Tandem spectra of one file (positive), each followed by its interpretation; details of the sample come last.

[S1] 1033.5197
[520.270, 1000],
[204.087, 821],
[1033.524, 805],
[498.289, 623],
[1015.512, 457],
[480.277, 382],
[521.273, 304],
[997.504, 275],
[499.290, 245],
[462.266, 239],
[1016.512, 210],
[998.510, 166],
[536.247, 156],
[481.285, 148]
Losses from the precursor: H2O to 1015.512, 2 H2O to 997.504. Elutes at 4.4 min.

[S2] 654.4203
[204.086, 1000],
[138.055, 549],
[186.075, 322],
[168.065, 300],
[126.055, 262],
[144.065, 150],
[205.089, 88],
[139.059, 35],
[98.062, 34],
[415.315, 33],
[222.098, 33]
Likely formula C35H59NO10 ([M+H]+, ion C35H60NO10+). Estimated probability 0.72. Elutes at 4.5 min.

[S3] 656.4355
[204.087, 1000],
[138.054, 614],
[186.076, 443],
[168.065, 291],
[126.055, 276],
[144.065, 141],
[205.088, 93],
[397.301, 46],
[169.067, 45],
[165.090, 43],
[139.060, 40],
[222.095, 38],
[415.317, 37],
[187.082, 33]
Tentative composition C35H62NO10+. Estimated probability 0.60. Elutes at 4.7 min.

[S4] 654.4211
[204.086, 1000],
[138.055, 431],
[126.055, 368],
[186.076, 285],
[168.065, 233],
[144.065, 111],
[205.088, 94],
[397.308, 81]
Likely formula C35H59NO10 ([M+H]+, ion C35H60NO10+). Estimated probability 0.72. Elutes at 4.8 min.

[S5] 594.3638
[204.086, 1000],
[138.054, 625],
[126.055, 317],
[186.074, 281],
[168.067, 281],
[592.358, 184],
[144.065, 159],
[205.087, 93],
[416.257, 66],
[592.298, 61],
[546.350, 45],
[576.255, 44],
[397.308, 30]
Main product ions: 204.086 C8H14NO5+, 138.054 C7H8NO2+. [M+H]+ of C32H51NO9; a weak lead is CC(=O)NC1C(OC2C=C3CC(O)CCC3(C)C3CCC4(C)C(C(C)CCC(=O)O)CCC4C23)OC(CO)C(O)C1O or something close to it. Class: Steroids and steroid derivatives. Estimated probability 0.50. Elutes at 4.9 min.
Candidates, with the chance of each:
CC(=O)NC1C(OC2C=C3CC(O)CCC3(C)C3CCC4(C)C(C(C)CCC(=O)O)CCC4C23)OC(CO)C(O)C1O as [M+H]+ 34%
CC(=O)NC1C(OC2CCC3(C)C(C2)C(O)C(O)C2C4CCC(C(C)CCC(=O)O)C4(C)CCC23)OC(CO)C(O)C1O as [M+H-H2O]+ 8%
not listed 58%

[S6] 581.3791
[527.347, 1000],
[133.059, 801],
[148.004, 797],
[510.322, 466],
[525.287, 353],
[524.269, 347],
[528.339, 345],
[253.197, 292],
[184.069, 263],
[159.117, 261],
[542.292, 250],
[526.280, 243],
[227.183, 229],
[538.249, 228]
Losses from the precursor: 3 H2O to 527.347. Elutes at 4.9 min.

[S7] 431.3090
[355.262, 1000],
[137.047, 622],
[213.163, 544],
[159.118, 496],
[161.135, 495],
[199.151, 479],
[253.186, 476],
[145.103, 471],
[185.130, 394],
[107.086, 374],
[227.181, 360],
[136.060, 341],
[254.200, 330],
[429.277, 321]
Small ions: 107.086 C8H11+. Elutes at 5.0 min.

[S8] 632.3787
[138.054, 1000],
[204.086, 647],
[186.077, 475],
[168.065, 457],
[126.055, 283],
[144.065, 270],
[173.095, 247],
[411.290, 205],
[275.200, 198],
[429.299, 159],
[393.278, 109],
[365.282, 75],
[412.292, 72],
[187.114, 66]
Losses from the precursor: C8H13NO5 to 429.299. Tentative composition C35H54NO9+. Estimated probability 0.54. Elutes at 5.0 min.

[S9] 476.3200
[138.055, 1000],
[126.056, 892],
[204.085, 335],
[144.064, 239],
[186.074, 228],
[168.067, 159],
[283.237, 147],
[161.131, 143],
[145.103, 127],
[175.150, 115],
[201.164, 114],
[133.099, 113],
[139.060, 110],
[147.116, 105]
Small ions: 126.056 C6H8NO2+. Elutes at 5.0 min.

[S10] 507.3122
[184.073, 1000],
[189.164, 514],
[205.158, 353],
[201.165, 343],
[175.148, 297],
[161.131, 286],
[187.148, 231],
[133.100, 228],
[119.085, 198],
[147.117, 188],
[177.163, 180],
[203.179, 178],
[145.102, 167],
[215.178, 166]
Small ions: 147.117 C11H15+. Elutes at 5.1 min.

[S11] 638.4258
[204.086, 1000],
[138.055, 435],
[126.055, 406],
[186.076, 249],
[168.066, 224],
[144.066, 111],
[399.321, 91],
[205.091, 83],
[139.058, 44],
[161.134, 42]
Likely formula C35H59NO9 ([M+H]+, ion C35H60NO9+). Estimated probability 0.84. Elutes at 5.2 min.
Candidates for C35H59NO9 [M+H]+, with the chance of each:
CC(=O)NC1C(OC2CC3CC(O)CCC3(C)C3CCC4(C)C(C(C)CCCC(C)C(=O)O)CCC4C23)OC(CO)C(O)C1O (in silico) 9%
CC(=O)NC1C(OC2CCC3(C)C(C2)CC(O)C2C3CCC3(C)C(C(C)CCCC(C)C(=O)O)CCC23)OC(CO)C(O)C1O (in silico) 3%
not listed 88%

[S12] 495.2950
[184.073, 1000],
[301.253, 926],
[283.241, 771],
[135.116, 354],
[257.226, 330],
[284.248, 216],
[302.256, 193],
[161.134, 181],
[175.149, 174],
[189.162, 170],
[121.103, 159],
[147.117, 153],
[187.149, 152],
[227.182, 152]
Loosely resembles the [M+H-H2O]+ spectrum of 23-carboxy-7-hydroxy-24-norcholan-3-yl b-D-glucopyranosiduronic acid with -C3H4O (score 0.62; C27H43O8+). Elutes at 5.4 min.

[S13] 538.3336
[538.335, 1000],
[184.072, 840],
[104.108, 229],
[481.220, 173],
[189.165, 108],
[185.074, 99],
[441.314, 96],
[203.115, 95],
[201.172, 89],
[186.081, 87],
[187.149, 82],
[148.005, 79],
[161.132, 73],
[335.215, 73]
Small ions: 104.108 C5H14NO+. Often a marker: 104.108 (choline); isomers are possible. Elutes at 5.7 min.

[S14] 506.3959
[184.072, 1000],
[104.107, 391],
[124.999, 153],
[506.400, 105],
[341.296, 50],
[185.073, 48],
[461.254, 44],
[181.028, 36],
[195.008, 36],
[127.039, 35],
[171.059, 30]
Composition C27H57NO5P+; not identified further. Estimated probability 0.98. Elutes at 6.6 min.
Candidates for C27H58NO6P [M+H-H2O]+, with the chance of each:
Edelfosine, CCCCCCCCCCCCCCCCCCOCC(COP(=O)([O-])OCC[N+](C)(C)C)OC 30%
not listed 70%

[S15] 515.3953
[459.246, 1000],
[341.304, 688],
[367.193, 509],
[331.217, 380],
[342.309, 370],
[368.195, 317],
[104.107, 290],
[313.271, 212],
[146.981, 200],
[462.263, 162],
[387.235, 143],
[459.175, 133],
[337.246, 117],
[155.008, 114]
Small ions: 104.107 C5H14NO+. Often a marker: 104.107 (choline); isomers are possible. Elutes at 7.2 min.

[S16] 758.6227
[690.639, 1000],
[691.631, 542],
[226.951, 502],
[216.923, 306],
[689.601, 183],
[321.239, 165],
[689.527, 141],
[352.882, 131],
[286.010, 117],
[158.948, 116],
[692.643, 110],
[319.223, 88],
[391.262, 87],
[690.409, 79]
Tentative composition C43H86N2O6P+. What was isolated is the M+1 isotope of that ion. Elutes at 12.1 min.

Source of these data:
Source given for the study: animalia
Acquired on: maXis
Preparation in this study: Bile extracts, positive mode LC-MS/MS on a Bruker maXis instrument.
Method: positive mode LC-MS/MS, maXis
Material: bile
Project: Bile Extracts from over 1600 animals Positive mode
